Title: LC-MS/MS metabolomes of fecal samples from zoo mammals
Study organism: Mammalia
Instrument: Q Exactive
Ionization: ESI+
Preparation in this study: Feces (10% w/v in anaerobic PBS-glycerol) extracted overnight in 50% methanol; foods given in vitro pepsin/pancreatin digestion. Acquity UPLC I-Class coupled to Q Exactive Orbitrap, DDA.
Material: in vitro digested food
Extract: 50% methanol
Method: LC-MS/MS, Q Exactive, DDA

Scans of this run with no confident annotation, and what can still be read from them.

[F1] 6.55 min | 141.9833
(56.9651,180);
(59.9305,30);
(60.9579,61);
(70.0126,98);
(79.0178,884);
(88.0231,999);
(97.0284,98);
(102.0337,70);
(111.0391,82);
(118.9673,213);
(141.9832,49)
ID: Unassigned.

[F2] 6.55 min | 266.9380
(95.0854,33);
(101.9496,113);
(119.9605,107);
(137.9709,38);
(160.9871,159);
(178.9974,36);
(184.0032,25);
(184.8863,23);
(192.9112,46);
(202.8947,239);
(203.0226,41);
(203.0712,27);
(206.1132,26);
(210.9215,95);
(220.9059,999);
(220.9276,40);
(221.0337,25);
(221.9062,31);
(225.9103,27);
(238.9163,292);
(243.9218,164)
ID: Reads as inorganic or metal-containing ion. Estimated probability 0.80.

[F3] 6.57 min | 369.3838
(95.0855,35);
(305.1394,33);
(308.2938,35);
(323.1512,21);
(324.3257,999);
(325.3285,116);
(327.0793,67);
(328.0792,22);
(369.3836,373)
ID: Ion C23H49N2O+, likely [M+H]+ of C23H48N2O; structure open. A better scan would help confirm this. Estimated probability 0.89.
Chance of each structure for C23H48N2O [M+H]+: Stearamidopropyl dimethylamine, CCCCCCCCCCCCCCCCCC(=O)NCCCN(C)C, p=0.37; N-[3-(dimethylamino)propyl]-16-methylheptadecanamide, CC(C)CCCCCCCCCCCCCCC(=O)NCCCN(C)C, p=0.20; N-[1-(dimethylamino)propan-2-yl]octadecanamide, CCCCCCCCCCCCCCCCCC(=O)NC(C)CN(C)C, p=0.03; none of these, p=0.40
Fragment ions: 369.3836: C23H49N2O+ (precursor); 324.3257: C21H42NO+ (C2H7N lost)

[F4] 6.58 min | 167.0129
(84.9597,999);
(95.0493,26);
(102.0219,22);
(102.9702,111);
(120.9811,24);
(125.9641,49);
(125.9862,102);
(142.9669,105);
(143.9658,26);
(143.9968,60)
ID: Reads as inorganic or metal-containing ion. Estimated probability 0.80.

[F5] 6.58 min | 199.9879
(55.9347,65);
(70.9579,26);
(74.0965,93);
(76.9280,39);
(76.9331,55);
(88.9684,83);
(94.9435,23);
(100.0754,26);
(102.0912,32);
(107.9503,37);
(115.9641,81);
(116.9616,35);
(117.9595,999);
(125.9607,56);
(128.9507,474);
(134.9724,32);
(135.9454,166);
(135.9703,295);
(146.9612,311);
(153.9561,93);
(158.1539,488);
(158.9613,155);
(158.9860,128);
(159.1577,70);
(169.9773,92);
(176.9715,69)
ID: Reads as inorganic or metal-containing ion. Estimated probability 0.80.

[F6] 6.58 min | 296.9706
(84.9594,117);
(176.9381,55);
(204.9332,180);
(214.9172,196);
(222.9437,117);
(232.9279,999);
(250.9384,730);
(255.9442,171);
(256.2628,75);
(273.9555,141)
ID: Reads as inorganic or metal-containing ion. Estimated probability 0.80.

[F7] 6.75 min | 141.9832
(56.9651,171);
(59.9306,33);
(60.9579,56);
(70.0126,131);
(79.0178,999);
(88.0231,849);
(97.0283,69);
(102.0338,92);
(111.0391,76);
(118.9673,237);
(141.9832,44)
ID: Reads as inorganic or metal-containing ion. A better scan would help confirm this. Estimated probability 0.76.

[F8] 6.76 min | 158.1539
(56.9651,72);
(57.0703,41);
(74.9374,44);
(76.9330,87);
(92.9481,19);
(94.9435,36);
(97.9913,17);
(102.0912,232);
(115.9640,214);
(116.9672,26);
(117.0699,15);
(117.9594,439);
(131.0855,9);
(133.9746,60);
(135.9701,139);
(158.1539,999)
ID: Ion formula probably C9H20NO+. The call may need more than this one scan.

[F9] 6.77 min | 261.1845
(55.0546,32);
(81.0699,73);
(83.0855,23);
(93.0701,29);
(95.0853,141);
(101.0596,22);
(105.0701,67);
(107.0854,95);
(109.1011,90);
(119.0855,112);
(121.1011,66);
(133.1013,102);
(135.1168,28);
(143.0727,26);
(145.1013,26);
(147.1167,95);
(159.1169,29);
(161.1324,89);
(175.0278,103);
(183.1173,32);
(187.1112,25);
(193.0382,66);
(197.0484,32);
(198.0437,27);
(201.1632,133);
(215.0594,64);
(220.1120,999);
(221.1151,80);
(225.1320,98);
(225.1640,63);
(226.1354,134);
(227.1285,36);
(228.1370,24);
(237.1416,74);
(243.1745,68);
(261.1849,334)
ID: The ion is C17H25O2+. Some main peaks are unassigned, so the spectrum may be mixed.

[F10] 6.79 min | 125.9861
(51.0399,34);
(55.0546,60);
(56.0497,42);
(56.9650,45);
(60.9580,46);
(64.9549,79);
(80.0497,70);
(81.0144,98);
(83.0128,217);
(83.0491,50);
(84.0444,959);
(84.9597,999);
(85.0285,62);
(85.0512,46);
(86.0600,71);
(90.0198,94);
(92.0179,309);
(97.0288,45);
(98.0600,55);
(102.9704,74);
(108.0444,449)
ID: Reads as inorganic or metal-containing ion. A better scan would help confirm this. Estimated probability 0.78.

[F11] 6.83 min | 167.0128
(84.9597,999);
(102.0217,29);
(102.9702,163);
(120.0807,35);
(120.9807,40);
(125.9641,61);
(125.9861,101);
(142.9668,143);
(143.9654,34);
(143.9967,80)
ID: Reads as inorganic or metal-containing ion. Estimated probability 0.80.

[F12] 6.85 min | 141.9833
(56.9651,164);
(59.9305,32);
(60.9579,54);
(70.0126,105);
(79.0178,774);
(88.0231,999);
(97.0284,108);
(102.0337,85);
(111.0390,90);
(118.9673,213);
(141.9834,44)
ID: No confident match or formula.

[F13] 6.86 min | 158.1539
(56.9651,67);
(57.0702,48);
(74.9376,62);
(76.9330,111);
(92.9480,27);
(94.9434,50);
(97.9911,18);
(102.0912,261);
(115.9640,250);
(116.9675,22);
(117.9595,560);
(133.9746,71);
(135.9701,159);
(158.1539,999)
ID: Ion formula probably C9H20NO+. The call may need more than this one scan.

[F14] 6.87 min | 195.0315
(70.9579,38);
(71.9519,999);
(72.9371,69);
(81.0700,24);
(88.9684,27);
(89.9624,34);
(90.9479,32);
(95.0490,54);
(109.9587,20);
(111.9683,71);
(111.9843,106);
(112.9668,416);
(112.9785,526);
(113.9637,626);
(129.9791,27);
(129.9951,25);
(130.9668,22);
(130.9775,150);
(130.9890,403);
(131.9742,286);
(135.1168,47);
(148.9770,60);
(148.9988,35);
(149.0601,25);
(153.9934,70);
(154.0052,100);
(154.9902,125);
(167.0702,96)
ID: Reads as inorganic or metal-containing ion. Estimated probability 0.80.

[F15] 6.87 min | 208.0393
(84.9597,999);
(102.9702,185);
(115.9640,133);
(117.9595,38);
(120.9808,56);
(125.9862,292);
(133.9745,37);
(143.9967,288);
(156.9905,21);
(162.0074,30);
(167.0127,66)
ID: Reads as calcium adduct ion (CaC7H10N3O2+). Estimated probability 0.80.

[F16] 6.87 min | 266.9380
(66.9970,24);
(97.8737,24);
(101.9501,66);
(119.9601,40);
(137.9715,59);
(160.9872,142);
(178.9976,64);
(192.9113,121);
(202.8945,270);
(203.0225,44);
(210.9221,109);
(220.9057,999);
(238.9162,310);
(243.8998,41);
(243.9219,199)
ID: Reads as inorganic or metal-containing ion. Estimated probability 0.80.
